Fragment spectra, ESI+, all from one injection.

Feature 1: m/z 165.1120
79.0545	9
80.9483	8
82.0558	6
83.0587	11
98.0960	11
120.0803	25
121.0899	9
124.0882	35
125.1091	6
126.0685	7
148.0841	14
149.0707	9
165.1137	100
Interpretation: Tentative composition C8H13N4+. The call may need more than this one scan. Retention time: 9.1 min.

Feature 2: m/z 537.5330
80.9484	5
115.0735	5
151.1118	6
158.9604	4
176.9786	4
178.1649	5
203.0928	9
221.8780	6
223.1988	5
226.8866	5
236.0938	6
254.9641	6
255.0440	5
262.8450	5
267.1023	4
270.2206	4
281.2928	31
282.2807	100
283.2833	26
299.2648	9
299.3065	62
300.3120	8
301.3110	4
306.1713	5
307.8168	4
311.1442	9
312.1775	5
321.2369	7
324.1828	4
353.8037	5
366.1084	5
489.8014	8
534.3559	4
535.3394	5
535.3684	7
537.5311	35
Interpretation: Ion formula C34H69N2O2+; adduct and structure open. A better scan would help confirm this. Retention time: 9.2 min.

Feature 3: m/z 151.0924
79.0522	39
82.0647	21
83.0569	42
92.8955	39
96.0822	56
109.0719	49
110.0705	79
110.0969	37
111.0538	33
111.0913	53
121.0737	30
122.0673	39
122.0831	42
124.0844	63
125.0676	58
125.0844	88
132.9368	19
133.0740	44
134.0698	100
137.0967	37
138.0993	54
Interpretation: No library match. No confident formula. Retention time: 9.9 min.

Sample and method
Instrument: maXis
Run type: blank
Method: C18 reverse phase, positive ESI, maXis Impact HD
Project: HMP cultures full set
Repository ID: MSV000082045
